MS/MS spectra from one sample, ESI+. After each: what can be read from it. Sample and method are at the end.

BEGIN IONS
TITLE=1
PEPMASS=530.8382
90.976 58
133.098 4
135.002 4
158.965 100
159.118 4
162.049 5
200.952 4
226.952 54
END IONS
Probably not a sample metabolite as such: salt cluster ion, C5H9O12Cl2Na7K+. Estimated probability 0.85. RT 666 s.

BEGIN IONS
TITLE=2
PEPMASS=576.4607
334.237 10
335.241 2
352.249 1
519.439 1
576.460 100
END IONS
[M+Na]+ of C33H63NO5; probably NAGly 15:0/16:0, CCCCCCCCCCCCCCC(=O)OC(CCCCCCCC)CCCCCCC(=O)NCC(=O)O or a near isomer. Class: Carboxylic acids and derivatives. Estimated probability 0.87. RT 631 s.
Peaks: 334.237 C18H33NNaO3+ | 352.249 C20H34NO4+ | 576.460 precursor
Possible structures for C33H63NO5 [M+Na]+ (probability): Topostin B-553, CCCCCCCCCCCCCC(CC(=O)NCC(=O)O)OC(=O)CCCCCCCCCCCC(C)C 29% | NAGly 15:0/16:0, CCCCCCCCCCCCCCC(=O)OC(CCCCCCCC)CCCCCCC(=O)NCC(=O)O 26% | CC(C)CCCCCCCCCCCC(=O)OC(CCCCCCCCCCC(C)C)CC(=O)NCC(=O)O 8% | CC(C)CCCCCCCCCCCC(CC(=O)NCC(=O)O)OC(=O)CCCCCCCCCCC(C)C 5% | something else 32%

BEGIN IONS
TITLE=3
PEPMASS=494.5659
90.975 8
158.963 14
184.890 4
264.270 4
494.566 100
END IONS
Ion formula probably C34H72N+. A better scan would help confirm this. RT 627 s.

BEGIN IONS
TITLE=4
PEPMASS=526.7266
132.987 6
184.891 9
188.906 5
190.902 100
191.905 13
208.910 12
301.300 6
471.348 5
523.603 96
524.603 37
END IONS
Reads as inorganic or metal-containing ion. Estimated probability 0.80. RT 630 s.

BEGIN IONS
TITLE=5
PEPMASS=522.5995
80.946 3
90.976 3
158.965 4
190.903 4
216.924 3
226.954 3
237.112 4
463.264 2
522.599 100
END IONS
Reads as inorganic or metal-containing ion. Estimated probability 0.80. RT 650 s.

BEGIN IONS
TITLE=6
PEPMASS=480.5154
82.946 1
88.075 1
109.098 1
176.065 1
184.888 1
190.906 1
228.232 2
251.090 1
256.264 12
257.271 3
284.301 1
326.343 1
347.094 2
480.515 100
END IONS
Tentatively N-hexadecylhexadecanamide, CCCCCCCCCCCCCCCCNC(=O)CCCCCCCCCCCCCCC or a related isomer (C32H65NO, [M+H]+). Estimated probability 0.51. RT 638 s.
Peaks: 88.075 C4H10NO+ | 228.232 C14H30NO+ | 256.264 C16H34NO+ | 326.343 C21H44NO+ | 480.515 precursor
Possible structures for C32H65NO [M+H]+ (probability): N-octadecyltetradecanamide, CCCCCCCCCCCCCCCCCCNC(=O)CCCCCCCCCCCCC 30% | N-hexadecylhexadecanamide, CCCCCCCCCCCCCCCCNC(=O)CCCCCCCCCCCCCCC 19% | N-tetradecyloctadecanamide, CCCCCCCCCCCCCCCCCC(=O)NCCCCCCCCCCCCCC 7% | something else 44%

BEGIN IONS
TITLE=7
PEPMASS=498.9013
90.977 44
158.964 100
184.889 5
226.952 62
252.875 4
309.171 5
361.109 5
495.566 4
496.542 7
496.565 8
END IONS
Probably not a sample metabolite as such: salt cluster ion, C7H3O10F6Na6+. Estimated probability 0.96. RT 673 s.

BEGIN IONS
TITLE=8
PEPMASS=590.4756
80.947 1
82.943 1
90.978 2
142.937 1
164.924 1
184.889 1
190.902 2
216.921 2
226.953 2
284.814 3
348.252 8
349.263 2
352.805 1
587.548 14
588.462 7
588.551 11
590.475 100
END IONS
Ion formula probably C34H65NNaO5+. RT 642 s.

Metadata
Species: Kyphosus vaigiensis
Instrument: maXis
Study design: Untargeted metabolomics of gut sections from Kyphosus fish fed monodiets of seaweeds (Sargassum, Gracilaria or a mixture) in captivity, compared with wild-caught fish. The design compares diets and gut sections.
Preparation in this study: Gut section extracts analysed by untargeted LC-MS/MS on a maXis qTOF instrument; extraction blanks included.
Setting: farmed
Material: hindgut
Treatment: mixed Sargassum and Gracilaria diet
Project: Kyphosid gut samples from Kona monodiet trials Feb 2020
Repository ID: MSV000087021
